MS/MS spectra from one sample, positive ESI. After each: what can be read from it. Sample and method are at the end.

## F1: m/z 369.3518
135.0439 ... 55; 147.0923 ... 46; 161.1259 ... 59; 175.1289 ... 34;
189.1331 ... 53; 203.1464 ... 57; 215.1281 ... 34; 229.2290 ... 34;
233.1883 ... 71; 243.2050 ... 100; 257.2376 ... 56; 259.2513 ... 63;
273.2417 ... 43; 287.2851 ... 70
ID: Composition C27H45+; not identified further. A better scan would help confirm this. Much of the strong signal is not assigned to this ion. Eluted at 72.1 min.

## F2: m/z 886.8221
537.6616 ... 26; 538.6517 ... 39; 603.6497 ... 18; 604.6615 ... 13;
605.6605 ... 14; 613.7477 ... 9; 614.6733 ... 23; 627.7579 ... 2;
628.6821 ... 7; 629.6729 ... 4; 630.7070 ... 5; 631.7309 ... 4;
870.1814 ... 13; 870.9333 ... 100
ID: Tentative composition C57H108NO5+. A better scan would help confirm this. Eluted at 72.1 min.

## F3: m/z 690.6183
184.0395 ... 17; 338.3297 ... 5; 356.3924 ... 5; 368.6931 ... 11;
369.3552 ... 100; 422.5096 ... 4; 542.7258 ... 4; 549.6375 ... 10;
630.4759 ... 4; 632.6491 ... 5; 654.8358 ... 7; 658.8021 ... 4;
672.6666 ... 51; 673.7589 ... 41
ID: Tentative composition C47H80NO2+. Eluted at 72.1 min.

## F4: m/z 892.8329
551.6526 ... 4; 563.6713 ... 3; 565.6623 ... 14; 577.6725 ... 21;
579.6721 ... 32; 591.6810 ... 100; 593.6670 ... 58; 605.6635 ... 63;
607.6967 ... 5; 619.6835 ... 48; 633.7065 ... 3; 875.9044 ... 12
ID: Tentative composition C56H110NO6+. A better scan would help confirm this. Eluted at 72.2 min.

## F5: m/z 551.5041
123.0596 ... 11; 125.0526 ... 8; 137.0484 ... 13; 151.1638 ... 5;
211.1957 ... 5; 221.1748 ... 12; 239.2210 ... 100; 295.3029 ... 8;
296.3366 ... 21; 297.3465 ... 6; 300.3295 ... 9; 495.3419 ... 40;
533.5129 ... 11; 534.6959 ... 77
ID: Composition C35H67O4+; not identified further. A better scan would help confirm this. Eluted at 72.2 min.

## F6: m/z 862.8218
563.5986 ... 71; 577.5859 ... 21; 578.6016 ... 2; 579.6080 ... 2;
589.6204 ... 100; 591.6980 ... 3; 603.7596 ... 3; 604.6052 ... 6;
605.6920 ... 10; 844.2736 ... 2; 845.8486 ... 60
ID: Tentative composition C55H108NO5+. A better scan would help confirm this. Eluted at 72.2 min.

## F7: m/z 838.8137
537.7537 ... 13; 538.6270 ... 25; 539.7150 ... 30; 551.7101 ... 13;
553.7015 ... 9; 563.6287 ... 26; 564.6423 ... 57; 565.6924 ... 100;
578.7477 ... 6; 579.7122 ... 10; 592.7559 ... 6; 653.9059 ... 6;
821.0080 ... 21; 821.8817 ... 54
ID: Tentative composition C53H106NO5+. The selected precursor is its M+2 isotope peak. Eluted at 72.3 min.

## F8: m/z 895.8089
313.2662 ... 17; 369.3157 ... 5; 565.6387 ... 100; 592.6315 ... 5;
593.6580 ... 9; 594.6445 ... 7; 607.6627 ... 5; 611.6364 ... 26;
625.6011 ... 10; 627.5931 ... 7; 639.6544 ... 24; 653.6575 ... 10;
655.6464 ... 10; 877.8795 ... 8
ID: Composition C59H107O5+; not identified further. A better scan would help confirm this. Much of the strong signal is not assigned to this ion. Eluted at 72.3 min.

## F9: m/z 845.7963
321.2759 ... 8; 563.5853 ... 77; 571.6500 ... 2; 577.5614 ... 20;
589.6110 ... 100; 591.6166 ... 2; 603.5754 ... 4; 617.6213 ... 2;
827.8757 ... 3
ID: Tentative composition C55H105O5+. A better scan would help confirm this. Eluted at 72.3 min.

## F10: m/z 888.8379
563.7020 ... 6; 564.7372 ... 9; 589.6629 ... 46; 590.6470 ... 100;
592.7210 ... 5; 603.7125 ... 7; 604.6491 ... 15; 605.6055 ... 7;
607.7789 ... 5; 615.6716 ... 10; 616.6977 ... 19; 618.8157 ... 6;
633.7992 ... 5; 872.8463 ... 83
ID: Tentative composition C57H110NO5+. Eluted at 72.4 min.

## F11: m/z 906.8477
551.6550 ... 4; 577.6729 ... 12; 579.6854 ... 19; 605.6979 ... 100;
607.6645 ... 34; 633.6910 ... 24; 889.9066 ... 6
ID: Tentative composition C57H112NO6+. Eluted at 72.4 min.
Fragment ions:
  605.6979 = C43H89+
  633.6910 = C44H89O+

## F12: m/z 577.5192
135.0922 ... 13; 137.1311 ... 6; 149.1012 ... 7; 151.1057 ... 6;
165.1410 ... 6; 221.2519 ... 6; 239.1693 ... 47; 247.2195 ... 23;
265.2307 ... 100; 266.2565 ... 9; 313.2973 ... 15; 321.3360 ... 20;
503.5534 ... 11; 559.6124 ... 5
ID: Composition C37H69O4+; not identified further. A better scan would help confirm this. Eluted at 72.4 min.

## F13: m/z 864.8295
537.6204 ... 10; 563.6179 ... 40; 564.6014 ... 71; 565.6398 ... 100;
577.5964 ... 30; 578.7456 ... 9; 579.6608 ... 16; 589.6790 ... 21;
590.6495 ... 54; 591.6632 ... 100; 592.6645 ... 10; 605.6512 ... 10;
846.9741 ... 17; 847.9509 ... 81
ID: Tentative composition C55H108NO5+. The selected precursor is its M+2 isotope peak. Eluted at 72.5 min.

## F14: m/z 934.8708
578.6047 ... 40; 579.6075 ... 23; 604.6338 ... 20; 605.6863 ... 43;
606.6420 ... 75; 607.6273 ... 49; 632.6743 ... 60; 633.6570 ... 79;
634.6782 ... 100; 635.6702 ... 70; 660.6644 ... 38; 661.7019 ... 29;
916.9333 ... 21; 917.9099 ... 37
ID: Tentative composition C59H114NO6+. The selected precursor is its M+2 isotope peak. Eluted at 72.5 min.

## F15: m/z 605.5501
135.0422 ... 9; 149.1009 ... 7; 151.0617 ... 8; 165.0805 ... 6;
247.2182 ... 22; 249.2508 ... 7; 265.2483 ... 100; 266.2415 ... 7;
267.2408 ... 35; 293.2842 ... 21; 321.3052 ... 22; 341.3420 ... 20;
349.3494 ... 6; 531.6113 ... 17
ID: Tentative composition C39H73O4+. Eluted at 72.5 min.

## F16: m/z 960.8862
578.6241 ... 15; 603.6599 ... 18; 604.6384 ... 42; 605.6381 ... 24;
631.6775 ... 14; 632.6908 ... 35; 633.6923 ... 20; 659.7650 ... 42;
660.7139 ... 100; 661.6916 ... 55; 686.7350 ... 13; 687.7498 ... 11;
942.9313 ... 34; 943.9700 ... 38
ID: Tentative composition C61H116NO6+. The selected precursor is its M+2 isotope peak. Eluted at 72.5 min.

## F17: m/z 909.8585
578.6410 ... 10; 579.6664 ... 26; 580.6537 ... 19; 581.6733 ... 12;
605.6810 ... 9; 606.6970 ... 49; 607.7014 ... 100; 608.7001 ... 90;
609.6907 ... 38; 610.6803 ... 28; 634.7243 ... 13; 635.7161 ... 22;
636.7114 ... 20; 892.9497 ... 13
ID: Tentative composition C56H113N2O6+. This ion alone may not settle the call. Eluted at 72.5 min.

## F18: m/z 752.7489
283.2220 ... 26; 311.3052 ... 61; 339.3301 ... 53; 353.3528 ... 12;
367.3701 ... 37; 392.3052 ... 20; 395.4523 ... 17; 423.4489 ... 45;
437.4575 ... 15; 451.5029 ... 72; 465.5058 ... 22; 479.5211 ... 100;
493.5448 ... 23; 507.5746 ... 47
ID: Tentative composition C48H98NO4+. A better scan would help confirm this. Much of the strong signal is not assigned to this ion. Eluted at 72.5 min.

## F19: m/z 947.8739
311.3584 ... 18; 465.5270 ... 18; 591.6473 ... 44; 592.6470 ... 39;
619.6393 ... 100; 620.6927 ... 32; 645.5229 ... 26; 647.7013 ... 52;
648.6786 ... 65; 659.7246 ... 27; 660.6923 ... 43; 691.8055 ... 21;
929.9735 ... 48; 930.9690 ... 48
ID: Tentative composition C59H115N2O6+. This ion alone may not settle the call. Eluted at 72.6 min.

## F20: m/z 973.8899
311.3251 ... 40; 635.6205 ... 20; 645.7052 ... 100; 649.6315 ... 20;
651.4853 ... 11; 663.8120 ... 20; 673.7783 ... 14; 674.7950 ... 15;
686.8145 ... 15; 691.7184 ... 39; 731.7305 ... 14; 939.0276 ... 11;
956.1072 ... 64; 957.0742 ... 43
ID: Tentative composition C61H117N2O6+. This ion alone may not settle the call. Eluted at 72.6 min.

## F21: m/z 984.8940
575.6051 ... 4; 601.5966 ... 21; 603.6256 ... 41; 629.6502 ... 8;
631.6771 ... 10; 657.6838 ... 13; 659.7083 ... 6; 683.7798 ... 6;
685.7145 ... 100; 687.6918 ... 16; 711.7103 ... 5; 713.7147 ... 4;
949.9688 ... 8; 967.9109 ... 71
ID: Tentative composition C63H118NO6+. Eluted at 72.6 min.

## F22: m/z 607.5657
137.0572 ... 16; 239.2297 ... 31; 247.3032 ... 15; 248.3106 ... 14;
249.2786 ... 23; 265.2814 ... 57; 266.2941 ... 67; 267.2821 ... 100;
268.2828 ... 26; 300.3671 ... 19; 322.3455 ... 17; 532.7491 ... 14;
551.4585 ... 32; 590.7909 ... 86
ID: Composition C39H75O4+; not identified further. A better scan would help confirm this. Eluted at 72.6 min.

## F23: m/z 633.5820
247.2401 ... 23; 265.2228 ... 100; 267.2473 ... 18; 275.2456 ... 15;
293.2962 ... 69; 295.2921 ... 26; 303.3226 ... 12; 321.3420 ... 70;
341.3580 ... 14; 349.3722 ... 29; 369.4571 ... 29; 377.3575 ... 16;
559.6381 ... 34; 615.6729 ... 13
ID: Tentative composition C41H77O4+. A better scan would help confirm this. Eluted at 72.6 min.

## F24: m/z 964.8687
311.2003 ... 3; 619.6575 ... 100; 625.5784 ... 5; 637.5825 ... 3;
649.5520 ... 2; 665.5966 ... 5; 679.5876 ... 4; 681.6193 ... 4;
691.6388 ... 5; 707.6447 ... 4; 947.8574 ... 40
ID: Tentative composition C63H114NO5+. A better scan would help confirm this. Eluted at 72.7 min.

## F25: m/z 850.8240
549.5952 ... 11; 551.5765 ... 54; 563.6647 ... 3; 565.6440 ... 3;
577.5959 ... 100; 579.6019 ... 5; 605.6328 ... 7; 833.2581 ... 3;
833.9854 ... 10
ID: Tentative composition C54H108NO5+. A better scan would help confirm this. Eluted at 72.7 min.

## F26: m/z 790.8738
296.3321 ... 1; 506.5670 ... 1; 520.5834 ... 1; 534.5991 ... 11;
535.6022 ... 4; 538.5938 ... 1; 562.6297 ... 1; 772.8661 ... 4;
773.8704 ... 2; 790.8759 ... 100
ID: Tentatively N,N-dioctadecyloctadecan-1-amine oxide, CCCCCCCCCCCCCCCCCC[N+]([O-])(CCCCCCCCCCCCCCCCCC)CCCCCCCCCCCCCCCCCC or a related isomer (C54H111NO, [M+H]+). Eluted at 72.7 min.
Ranked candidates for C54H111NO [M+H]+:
  N,N-dioctadecyloctadecan-1-amine oxide, CCCCCCCCCCCCCCCCCC[N+]([O-])(CCCCCCCCCCCCCCCCCC)CCCCCCCCCCCCCCCCCC 0.60
  other 0.40
Fragment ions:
  296.3321 = C20H42N+
  506.5670 = C35H72N+
  520.5834 = C36H74N+
  534.5991 = C37H76N+
  538.5938 = C36H76NO+
  562.6297 = C39H80N+
  772.8661 = C54H110N+
  790.8759 = precursor

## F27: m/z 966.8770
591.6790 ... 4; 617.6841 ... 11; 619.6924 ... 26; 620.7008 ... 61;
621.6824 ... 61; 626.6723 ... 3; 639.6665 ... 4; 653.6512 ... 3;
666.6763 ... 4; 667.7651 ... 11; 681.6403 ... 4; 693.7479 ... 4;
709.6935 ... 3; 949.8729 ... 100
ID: Tentative composition C63H114NO5+. The selected precursor is its M+2 isotope peak. Eluted at 72.7 min.

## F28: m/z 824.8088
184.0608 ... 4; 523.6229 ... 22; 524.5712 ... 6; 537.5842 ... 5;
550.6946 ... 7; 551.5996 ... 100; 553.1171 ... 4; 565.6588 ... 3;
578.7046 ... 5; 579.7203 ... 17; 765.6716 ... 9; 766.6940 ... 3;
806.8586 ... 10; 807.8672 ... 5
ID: Tentative composition C52H106NO5+. A better scan would help confirm this. Eluted at 72.7 min.

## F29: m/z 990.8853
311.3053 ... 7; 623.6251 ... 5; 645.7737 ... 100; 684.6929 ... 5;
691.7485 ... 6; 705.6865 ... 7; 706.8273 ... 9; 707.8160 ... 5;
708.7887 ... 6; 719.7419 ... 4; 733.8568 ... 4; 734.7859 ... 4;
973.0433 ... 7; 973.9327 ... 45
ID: Tentative composition C65H116NO5+. A better scan would help confirm this. Eluted at 72.8 min.

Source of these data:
Organism or sample type: Homo sapiens
Mass spectrometer: LTQ Orbitrap Velos
Run details: material: Calu-3 2B4 cells; method: lipidomics, positive mode; treatment: mock infection; time: 12 hours
Study: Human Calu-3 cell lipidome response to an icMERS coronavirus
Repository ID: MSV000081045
